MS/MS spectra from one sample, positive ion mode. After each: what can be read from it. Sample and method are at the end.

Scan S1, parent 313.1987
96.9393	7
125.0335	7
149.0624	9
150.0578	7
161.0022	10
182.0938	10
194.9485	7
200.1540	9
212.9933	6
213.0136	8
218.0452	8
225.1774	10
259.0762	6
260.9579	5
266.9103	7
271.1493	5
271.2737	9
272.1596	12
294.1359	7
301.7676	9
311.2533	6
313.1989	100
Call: Ion formula probably C15H30NaO5+. Another ion of the same compound would help confirm this. Retention 4.3 min.

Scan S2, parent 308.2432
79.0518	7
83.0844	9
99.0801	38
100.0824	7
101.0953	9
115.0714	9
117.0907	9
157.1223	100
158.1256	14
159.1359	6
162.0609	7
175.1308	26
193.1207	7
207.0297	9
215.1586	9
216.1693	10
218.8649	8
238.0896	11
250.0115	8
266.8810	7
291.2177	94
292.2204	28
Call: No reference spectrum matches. Tentative formulas, best first: C15H34NO5+ (43% of fragment height). The first would be C15H30O5 as [M+NH4]+. Neutral losses: NH3 to 291.2177. By mass alone: 83.0844 C6H11+. Retention 4.3 min.

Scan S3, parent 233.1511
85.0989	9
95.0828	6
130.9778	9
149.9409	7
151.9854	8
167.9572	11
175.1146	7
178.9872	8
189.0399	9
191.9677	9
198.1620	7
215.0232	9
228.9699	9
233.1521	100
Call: Ion formula probably C13H22NaO2+. Another ion of the same compound would help confirm this. Retention 4.4 min.

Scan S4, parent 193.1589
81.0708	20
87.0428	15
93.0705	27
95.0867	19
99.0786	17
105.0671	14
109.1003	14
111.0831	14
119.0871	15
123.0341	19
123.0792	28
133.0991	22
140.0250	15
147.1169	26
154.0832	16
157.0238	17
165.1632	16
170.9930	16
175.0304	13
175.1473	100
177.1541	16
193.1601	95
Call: Ion formula C13H21O+; adduct and structure open. Retention 4.4 min.

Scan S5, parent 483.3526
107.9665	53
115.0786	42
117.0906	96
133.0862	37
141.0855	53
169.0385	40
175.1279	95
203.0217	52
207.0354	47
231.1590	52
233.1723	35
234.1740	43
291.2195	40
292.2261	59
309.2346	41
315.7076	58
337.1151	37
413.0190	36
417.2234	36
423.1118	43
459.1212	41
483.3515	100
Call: Ion formula probably C24H51O9+. A better scan would help confirm this. Some main peaks are unassigned, so the spectrum may be mixed. Retention 4.6 min.

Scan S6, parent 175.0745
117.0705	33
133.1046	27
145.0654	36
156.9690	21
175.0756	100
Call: Ion formula probably C11H11O2+. A better scan would help confirm this. Retention 4.6 min.
Chance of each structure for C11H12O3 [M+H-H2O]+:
4-(1,3-benzodioxol-5-yl)but-3-en-2-ol, CC(O)C=Cc1ccc2c(c1)OCO2 (0.06)
5,6,7,8-tetrahydrobenzo[f][1,3]benzodioxol-5-ol, OC1CCCc2cc3c(cc21)OCO3 (0.06)
4-(1,3-benzodioxol-5-yl)but-2-en-1-ol, OCC=CCc1ccc2c(c1)OCO2 (0.03)
other (0.85)

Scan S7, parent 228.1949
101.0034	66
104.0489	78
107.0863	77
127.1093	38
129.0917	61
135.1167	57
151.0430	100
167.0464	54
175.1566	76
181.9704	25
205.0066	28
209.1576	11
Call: Ion formula probably C13H26NO2+. A better scan would help confirm this. Retention 4.7 min.

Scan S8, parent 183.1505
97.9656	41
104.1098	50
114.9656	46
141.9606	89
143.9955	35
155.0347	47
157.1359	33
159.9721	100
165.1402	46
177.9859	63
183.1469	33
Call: Reads as inorganic or metal-containing ion. A better scan would help confirm this. Retention 4.7 min.

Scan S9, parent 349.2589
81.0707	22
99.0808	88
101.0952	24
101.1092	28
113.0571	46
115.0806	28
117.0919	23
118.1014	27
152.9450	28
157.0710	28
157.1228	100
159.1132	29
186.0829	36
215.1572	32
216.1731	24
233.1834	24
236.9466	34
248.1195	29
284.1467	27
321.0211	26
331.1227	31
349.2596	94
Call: Ion formula C18H37O6+; adduct and structure open. A better scan would help confirm this. Some main peaks are unassigned, so the spectrum may be mixed. Retention 4.8 min.

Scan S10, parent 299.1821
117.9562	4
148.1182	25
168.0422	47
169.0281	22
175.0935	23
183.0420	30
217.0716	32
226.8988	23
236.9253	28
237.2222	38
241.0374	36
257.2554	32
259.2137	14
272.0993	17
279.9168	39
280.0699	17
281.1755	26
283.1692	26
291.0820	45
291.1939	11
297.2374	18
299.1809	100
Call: Ion formula probably C14H28NaO5+. Another ion of the same compound would help confirm this. Some main peaks are unassigned, so the spectrum may be mixed. Retention 4.8 min.

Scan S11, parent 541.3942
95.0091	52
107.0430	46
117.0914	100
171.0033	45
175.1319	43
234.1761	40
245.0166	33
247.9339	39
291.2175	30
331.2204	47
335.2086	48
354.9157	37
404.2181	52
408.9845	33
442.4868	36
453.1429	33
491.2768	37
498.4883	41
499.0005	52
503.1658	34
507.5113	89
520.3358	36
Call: Ion formula C27H57O10+; adduct and structure open. A better scan would help confirm this. Some main peaks are unassigned, so the spectrum may be mixed. Retention 4.9 min.

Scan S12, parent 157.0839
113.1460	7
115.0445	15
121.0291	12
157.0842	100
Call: Ion formula probably C6H14NaO3+. Another ion of the same compound would help confirm this. Retention 4.9 min.

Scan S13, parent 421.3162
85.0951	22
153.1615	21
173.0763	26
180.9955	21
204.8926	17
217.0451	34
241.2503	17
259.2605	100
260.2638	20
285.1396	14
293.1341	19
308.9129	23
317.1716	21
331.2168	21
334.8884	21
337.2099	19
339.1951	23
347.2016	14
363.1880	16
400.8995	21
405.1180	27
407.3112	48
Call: Ion formula probably C22H45O7+. Some main peaks are unassigned, so the spectrum may be mixed. Retention 5.1 min.

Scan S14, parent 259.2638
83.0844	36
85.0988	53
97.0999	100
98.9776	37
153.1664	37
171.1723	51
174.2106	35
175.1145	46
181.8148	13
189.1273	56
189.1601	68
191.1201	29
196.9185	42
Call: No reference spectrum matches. No confident formula. Retention 5.1 min.

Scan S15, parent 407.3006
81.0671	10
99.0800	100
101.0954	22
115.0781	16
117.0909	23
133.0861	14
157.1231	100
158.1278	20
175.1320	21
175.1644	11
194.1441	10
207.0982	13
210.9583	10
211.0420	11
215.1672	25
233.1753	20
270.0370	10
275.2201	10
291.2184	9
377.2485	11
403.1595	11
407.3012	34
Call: Likely formula C21H42O7 ([M+H]+, ion C21H43O7+). Class: Organooxygen compounds. Retention 5.2 min.
Chance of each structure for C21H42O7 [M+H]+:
C=CCOCC(C)OCC(C)OCC(C)OCC(C)OCC(C)OCC(C)O (0.45)
other (0.55)

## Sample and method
Study organism: Homo sapiens
MS platform: maXis
Method: UPLC-Q-TOF maXis positive mode
Material: personal beauty product
Title: Personal Beauty products used during T0 and T7-T9
